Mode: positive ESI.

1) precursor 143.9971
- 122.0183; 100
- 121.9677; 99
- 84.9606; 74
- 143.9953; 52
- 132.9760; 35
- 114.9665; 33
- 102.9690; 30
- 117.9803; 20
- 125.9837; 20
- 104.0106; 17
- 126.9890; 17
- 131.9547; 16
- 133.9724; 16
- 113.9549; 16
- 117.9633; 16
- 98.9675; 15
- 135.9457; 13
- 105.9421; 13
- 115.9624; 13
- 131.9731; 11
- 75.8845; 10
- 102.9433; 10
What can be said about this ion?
Likely inorganic or metal-containing ion. Confidence 0.65. It comes off at 14.8 min.

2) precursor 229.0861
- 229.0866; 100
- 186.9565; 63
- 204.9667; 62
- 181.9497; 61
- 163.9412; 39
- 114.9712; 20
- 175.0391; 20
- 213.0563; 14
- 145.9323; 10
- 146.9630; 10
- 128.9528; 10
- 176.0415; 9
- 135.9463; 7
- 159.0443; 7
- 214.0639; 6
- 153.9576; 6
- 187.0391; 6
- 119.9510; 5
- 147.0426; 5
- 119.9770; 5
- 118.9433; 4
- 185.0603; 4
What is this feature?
C14H13O3+; most likely C14H12O3 as [M+H]+. No structure assigned. Much of the strong signal is not assigned to this ion. It comes off at 14.9 min.

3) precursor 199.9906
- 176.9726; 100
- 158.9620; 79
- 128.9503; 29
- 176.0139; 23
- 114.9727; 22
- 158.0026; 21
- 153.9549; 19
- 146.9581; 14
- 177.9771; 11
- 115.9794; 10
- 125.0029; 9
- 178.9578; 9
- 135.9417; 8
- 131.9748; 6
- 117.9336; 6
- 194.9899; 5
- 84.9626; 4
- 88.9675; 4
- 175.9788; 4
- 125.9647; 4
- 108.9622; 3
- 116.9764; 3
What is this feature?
Likely inorganic or metal-containing ion. Confidence 0.80. It comes off at 14.8 min.

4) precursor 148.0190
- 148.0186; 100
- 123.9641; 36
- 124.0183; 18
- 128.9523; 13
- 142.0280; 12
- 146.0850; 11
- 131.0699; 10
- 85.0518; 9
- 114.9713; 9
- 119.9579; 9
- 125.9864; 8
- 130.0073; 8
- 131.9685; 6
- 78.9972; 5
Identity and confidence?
Likely inorganic or metal-containing ion. This scan alone may not settle the call. Confidence 0.57. It comes off at 14.9 min.

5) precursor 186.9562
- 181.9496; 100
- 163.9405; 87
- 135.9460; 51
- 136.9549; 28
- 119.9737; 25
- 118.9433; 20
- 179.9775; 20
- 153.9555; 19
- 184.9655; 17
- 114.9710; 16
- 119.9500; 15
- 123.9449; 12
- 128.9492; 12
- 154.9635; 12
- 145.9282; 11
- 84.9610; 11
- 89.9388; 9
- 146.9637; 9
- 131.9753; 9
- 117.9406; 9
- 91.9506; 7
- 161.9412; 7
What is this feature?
Likely inorganic or metal-containing ion. Confidence 0.80. It comes off at 15.0 min.

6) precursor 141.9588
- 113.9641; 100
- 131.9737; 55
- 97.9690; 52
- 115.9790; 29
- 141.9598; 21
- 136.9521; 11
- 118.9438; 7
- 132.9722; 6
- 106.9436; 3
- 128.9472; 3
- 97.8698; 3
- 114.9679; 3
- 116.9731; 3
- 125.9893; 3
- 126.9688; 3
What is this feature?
Likely inorganic or metal-containing ion. Confidence 0.80. It comes off at 14.9 min.

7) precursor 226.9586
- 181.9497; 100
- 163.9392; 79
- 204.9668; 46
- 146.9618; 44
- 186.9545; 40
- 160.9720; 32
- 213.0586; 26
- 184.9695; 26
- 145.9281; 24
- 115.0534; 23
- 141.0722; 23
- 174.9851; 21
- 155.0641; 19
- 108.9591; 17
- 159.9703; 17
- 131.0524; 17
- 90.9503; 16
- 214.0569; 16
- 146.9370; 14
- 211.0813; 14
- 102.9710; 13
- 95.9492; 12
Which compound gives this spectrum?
Likely inorganic or metal-containing ion. Confidence 0.65. It comes off at 15.0 min.

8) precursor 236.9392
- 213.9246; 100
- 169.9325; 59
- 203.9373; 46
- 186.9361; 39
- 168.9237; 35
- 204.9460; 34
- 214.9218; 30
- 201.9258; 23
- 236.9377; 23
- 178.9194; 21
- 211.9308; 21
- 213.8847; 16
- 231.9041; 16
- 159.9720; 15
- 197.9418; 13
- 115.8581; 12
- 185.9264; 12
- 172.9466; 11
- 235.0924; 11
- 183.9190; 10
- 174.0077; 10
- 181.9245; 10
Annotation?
Likely inorganic or metal-containing ion. Confidence 0.80. It comes off at 15.0 min.

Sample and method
Organism or sample type: Citrus sinensis
MS platform: maXis 4G
Preparation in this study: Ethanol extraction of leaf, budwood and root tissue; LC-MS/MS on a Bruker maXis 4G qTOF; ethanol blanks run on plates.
Run details: genotype: rootstock Swingle; setting: orchard grove; extract: ethanol; disease rating: 3; material: Leaf; strain: Valencia scion
Study: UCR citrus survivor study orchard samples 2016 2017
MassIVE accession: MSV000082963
